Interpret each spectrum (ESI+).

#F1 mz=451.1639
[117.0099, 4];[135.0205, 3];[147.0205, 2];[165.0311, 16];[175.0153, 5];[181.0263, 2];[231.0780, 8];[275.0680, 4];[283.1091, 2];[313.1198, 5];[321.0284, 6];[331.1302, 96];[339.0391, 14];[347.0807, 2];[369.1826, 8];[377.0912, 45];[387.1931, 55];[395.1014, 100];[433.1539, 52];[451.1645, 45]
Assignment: Candidate ion formulas, none certain: C19H33O8P2+ (score 0.57, explains 100%); C24H29NaO5P+ (score 0.09, explains 100%). The first would be C19H32O8P2 as [M+H]+. If C19H33O8P2+: main product ions: 433.1539 C19H31O7P2+, 395.1014 C15H25O8P2+, 377.0912 C15H23O7P2+, 369.1826 C19H30O5P+, 339.0391 C11H17O8P2+, 321.0284 C11H15O7P2+, 313.1198 C15H22O5P+, 231.0780 C10H16O4P+, 175.0153 C6H8O4P+, 165.0311 C5H10O4P+. Mass differences fit H2O to 433.1539, C4H8 to 395.1014. RT = 2.4 min

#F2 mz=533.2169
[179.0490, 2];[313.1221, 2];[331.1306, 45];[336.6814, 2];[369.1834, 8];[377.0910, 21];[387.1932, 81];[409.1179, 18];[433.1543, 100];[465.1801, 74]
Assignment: Candidate ion formulas, none certain: C32H29N4O4+ (score 0.11, explains 97%). RT = 4.5 min

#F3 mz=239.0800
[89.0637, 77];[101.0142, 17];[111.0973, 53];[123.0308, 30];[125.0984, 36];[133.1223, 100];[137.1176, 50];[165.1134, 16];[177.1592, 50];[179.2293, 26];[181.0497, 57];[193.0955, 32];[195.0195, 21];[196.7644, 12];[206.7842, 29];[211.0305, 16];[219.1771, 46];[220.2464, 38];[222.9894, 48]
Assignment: Unassigned. RT = 8.3 min

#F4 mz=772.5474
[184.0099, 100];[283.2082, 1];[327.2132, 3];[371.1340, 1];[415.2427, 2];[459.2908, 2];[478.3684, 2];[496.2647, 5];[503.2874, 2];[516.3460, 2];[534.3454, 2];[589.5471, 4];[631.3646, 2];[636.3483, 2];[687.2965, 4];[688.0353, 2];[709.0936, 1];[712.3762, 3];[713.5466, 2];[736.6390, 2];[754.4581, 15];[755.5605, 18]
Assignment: Ion formula probably C42H79NO9P+. Another ion of the same compound would help confirm this. RT = 12.7 min

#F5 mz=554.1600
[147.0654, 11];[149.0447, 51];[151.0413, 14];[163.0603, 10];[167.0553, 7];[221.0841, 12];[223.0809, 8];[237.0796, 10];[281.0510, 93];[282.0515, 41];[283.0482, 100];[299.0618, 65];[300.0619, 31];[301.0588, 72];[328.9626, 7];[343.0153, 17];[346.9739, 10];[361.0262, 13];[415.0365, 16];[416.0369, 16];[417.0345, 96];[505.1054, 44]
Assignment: Low-mass fragments fit 163.0603 C6H11O5+, 147.0654 C6H11O4+. RT = 15.6 min

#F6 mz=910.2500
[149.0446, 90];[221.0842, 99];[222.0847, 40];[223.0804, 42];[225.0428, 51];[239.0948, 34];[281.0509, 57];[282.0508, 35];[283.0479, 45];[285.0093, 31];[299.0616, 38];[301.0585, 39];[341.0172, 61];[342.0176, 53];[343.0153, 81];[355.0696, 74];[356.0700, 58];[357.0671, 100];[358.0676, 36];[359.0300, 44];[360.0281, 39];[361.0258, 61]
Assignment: Low-mass fragments fit 149.0446 C5H9O5+. RT = 24.0 min

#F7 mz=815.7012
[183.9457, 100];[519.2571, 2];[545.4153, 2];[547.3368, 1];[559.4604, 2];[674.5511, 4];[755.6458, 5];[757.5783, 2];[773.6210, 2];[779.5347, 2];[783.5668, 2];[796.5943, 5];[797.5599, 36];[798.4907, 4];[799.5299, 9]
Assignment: Ion formula probably C47H96N2O6P+. A better scan would help confirm this. Much of the strong signal is not assigned to this ion. RT = 24.9 min

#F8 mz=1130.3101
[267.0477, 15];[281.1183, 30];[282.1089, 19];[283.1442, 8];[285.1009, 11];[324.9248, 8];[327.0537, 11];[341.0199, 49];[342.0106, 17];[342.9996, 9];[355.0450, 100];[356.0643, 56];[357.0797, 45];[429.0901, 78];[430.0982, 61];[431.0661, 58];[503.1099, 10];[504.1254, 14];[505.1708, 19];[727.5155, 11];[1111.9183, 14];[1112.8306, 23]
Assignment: Reads as siloxane background ion. A better scan would help confirm this. RT = 25.6 min

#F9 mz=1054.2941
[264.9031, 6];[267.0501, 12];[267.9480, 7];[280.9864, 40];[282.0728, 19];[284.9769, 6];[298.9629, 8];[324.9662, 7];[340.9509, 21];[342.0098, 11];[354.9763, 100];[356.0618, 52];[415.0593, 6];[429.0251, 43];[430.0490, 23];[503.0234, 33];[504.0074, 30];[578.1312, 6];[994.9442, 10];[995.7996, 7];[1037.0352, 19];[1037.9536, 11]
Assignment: Reads as siloxane background ion. A better scan would help confirm this. RT = 25.6 min

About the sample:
Instrument: LTQ Velos ETD
Study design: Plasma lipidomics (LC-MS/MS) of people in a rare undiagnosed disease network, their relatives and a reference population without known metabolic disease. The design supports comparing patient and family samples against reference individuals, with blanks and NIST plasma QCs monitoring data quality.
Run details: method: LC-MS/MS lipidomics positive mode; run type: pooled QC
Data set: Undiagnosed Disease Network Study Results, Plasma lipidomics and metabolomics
